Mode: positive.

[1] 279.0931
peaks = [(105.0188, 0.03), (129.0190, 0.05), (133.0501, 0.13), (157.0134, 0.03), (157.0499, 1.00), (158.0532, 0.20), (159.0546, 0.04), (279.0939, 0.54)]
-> Best ion formula, uncertain: C18H16OP+. Much of the strong signal is not assigned to this ion. Eluted at 2.8 min.

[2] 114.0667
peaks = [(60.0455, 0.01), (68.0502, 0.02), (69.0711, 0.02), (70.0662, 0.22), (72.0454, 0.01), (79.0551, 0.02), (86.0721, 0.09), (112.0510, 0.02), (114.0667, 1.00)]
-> Composition C4H8N3O+; not identified further. Eluted at 2.9 min.

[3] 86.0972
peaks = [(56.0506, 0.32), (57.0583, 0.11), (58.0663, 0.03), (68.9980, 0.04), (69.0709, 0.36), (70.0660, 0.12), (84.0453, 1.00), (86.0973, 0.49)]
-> Neutral losses: NH3 to 69.0709. Low-mass fragments fit 70.0660 C4H8N+, 69.0709 C5H9+, 56.0506 C3H6N+. Eluted at 2.9 min.

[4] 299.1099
peaks = [(79.9523, 0.02), (124.9496, 0.02), (136.0621, 0.09), (211.0581, 0.12, "C8H12NaO5+ (loss of C4H8O2)"), (225.0739, 0.09, "C9H14NaO5+ (loss of C3H6O2)"), (262.8532, 0.02), (271.0789, 0.09, "C10H16NaO7+ (loss of C2H4)"), (299.1107, 1.00, "C12H20NaO7+ (precursor)")]
-> [M+Na]+ of C12H20O7, probably Triethyl citrate, CCOC(=O)CC(O)(CC(=O)OCC)C(=O)OCC. Likely class: Carboxylic acids and derivatives. Confidence 0.86. Eluted at 3.0 min.
Candidates for C12H20O7 [M+Na]+, with the chance of each: Triethyl citrate, CCOC(=O)CC(O)(CC(=O)OCC)C(=O)OCC (86%); none of these (14%)

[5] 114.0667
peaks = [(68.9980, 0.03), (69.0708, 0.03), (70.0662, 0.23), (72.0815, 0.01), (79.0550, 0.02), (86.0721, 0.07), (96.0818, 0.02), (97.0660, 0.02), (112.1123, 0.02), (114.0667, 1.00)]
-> Composition C4H8N3O+; not identified further. A better scan would help confirm this. Eluted at 3.1 min.

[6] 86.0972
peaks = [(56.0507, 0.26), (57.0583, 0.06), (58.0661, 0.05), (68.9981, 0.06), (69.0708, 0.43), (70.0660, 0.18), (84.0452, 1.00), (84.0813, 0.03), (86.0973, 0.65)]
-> Neutral losses: NH3 to 69.0708. Low-mass fragments fit 70.0660 C4H8N+, 69.0708 C5H9+, 58.0661 C3H8N+, 56.0507 C3H6N+. Eluted at 3.1 min.

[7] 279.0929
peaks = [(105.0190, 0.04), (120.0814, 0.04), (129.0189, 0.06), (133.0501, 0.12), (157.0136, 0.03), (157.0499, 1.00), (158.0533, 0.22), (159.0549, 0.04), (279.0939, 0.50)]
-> Best ion formula, uncertain: C18H16OP+. Much of the strong signal is not assigned to this ion. Eluted at 3.1 min.

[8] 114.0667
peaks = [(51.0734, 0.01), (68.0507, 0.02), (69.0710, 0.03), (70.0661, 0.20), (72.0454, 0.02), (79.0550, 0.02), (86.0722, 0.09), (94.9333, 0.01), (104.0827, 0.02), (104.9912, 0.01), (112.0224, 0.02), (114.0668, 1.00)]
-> Composition C4H8N3O+; not identified further. Eluted at 3.3 min.

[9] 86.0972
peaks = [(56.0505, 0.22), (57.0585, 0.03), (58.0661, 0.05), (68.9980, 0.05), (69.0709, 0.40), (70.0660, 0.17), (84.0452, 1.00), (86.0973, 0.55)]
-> Neutral losses: NH3 to 69.0709. Low-mass fragments fit 70.0660 C4H8N+, 69.0709 C5H9+, 58.0661 C3H8N+, 56.0505 C3H6N+. Eluted at 3.3 min.

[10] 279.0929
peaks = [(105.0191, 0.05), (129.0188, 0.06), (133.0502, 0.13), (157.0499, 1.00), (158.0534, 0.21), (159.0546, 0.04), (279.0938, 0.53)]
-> Best ion formula, uncertain: C18H16OP+. Much of the strong signal is not assigned to this ion. Eluted at 3.3 min.

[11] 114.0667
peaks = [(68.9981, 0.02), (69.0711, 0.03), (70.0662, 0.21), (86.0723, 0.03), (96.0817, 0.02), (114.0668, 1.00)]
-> Composition C4H8N3O+; not identified further. Eluted at 3.6 min.

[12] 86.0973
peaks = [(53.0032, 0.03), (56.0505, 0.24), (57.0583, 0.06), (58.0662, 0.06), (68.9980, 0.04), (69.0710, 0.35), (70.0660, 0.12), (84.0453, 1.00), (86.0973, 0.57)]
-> Neutral losses: NH3 to 69.0710. Low-mass fragments fit 70.0660 C4H8N+, 69.0710 C5H9+, 58.0662 C3H8N+, 56.0505 C3H6N+. Eluted at 3.7 min.

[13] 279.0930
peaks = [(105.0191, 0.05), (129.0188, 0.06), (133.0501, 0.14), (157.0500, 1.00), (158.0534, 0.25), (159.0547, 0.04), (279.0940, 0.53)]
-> Best ion formula, uncertain: C18H16OP+. Much of the strong signal is not assigned to this ion. Eluted at 3.7 min.

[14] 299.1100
peaks = [(81.8703, 0.03), (136.0621, 0.11), (211.0583, 0.12, "C8H12NaO5+ (loss of C4H8O2)"), (225.0736, 0.03, "C9H14NaO5+ (loss of C3H6O2)"), (271.0795, 0.05, "C10H16NaO7+ (loss of C2H4)"), (299.1111, 1.00, "C12H20NaO7+ (precursor)")]
-> [M+Na]+ of C12H20O7; best candidate, uncertain: Triethyl citrate, CCOC(=O)CC(O)(CC(=O)OCC)C(=O)OCC. Likely class: Carboxylic acids and derivatives. Confidence 0.58. Eluted at 3.7 min.
Candidates for C12H20O7 [M+Na]+, with the chance of each: Triethyl citrate, CCOC(=O)CC(O)(CC(=O)OCC)C(=O)OCC (58%); CCCCOC(=O)CC(O)(CC(=O)OCC)C(=O)O (in silico) (3%); none of these (39%)

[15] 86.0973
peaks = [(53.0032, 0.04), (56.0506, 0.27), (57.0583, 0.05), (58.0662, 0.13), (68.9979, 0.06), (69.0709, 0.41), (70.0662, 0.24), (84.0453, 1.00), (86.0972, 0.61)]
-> Neutral losses: NH3 to 69.0709, C2H4 to 58.0662. Low-mass fragments fit 70.0662 C4H8N+, 69.0709 C5H9+, 58.0662 C3H8N+, 56.0506 C3H6N+. Eluted at 3.8 min.

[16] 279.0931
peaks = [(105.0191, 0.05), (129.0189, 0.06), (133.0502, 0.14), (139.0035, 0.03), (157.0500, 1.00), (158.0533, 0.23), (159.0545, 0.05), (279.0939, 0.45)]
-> Best ion formula, uncertain: C18H16OP+. Much of the strong signal is not assigned to this ion. Eluted at 3.9 min.

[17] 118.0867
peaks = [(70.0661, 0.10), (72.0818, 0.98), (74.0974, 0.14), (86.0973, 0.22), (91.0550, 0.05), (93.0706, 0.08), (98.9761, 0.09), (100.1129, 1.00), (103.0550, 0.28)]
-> Composition C5H12NO2+; not identified further. Eluted at 3.9 min.

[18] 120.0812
peaks = [(91.0551, 0.03, "C7H7+ (loss of CH3N)"), (93.0708, 0.08, "C7H9+ (loss of HCN)"), (95.0499, 0.01), (103.0550, 0.27, "C8H7+ (loss of NH3)"), (104.0583, 0.04), (105.0456, 0.01), (120.0813, 1.00, "C8H10N+ (precursor)")]
-> Best ion formula, uncertain: C8H10N+. A better scan would help confirm this. Confidence 0.86. Eluted at 4.0 min.

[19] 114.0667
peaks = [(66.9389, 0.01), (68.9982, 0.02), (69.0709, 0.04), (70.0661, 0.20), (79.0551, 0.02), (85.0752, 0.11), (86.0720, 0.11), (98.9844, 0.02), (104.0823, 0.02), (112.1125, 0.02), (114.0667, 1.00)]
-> Likely formula C4H7N3O ([M+H]+, ion C4H8N3O+). Eluted at 4.0 min.

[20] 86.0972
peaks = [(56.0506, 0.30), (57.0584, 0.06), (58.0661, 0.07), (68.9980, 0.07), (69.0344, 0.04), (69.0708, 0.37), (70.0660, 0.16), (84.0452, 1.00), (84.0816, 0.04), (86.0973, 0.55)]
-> Neutral losses: NH3 to 69.0708. Low-mass fragments fit 70.0660 C4H8N+, 69.0708 C5H9+, 58.0661 C3H8N+, 56.0506 C3H6N+. Eluted at 4.0 min.

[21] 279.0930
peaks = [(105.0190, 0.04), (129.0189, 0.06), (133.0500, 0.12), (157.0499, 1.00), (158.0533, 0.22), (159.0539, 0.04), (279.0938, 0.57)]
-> Best ion formula, uncertain: C18H16OP+. Much of the strong signal is not assigned to this ion. Eluted at 4.0 min.

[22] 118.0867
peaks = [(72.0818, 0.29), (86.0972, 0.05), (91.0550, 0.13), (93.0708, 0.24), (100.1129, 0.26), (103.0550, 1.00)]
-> Composition C5H12NO2+; not identified further. Much of the strong signal is not assigned to this ion. Eluted at 4.1 min.

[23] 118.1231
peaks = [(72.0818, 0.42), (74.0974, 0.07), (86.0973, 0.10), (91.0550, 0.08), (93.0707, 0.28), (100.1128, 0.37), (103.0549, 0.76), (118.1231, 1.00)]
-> Likely formula C6H15NO ([M+H]+, ion C6H16NO+). Eluted at 4.2 min.

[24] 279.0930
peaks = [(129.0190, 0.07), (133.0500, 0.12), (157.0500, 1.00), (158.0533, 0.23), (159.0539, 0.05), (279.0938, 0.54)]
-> Best ion formula, uncertain: C18H16OP+. Much of the strong signal is not assigned to this ion. Eluted at 4.2 min.

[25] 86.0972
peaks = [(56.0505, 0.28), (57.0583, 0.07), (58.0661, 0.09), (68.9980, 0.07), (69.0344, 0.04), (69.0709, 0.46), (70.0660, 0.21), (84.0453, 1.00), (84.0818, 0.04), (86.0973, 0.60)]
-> Neutral losses: NH3 to 69.0709. Low-mass fragments fit 70.0660 C4H8N+, 69.0709 C5H9+, 58.0661 C3H8N+, 56.0505 C3H6N+. Eluted at 4.4 min.

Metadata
Organism or sample type: Homo sapiens
Instrument: Q Exactive
Sample metadata: material: cultured cells
Study: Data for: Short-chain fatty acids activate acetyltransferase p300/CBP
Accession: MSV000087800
